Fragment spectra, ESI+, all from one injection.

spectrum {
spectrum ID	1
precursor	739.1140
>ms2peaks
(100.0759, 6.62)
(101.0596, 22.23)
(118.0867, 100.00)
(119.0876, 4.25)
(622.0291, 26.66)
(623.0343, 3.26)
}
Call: By mass alone: 118.0867 C5H12NO2+, 101.0596 C5H9O2+, 100.0759 C5H10NO+. Formula: undetermined. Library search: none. It comes off at 0.3 min.

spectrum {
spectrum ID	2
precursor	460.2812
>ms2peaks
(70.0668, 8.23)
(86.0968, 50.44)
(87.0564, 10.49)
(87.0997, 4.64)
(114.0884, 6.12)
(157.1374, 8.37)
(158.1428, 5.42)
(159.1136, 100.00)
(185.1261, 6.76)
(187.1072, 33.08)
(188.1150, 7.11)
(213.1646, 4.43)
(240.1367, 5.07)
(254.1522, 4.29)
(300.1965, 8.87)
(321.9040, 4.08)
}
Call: Tentative composition C20H38N5O7+. Another ion of the same compound would help confirm this. Confidence 0.53. It comes off at 2.6 min.
Peak assignments: 86.0968 = C5H12N+ | 87.0564 = C3H7N2O+ | 159.1136 = C7H15N2O2+ | 188.1150 = C6H14N5O2+ | 213.1646 = C16H21+

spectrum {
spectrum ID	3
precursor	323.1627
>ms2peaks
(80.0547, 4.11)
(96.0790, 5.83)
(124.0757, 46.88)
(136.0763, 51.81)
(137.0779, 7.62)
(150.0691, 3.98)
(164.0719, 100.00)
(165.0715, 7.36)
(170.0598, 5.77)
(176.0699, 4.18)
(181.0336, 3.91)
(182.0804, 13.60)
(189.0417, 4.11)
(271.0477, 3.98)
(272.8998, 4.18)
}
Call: Tentative composition C16H23N2O5+. Confidence 0.51. It comes off at 3.2 min.
Peak assignments: 124.0757 = C7H10NO+ | 136.0763 = C8H10NO+ | 164.0719 = C9H10NO2+ | 170.0598 = C11H8NO+

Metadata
Organism: Homo sapiens
Acquired on: maXis
Study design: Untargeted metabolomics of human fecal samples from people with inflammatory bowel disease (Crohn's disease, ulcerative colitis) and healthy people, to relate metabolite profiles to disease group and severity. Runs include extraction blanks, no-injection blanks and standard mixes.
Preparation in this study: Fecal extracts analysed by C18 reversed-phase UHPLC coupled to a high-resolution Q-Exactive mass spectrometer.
Clinical group: Crohn's disease
Material: feces
Data set: IBD Severity Part 2 Human Samples
Tags: Human, IBD, Fecal, Serum
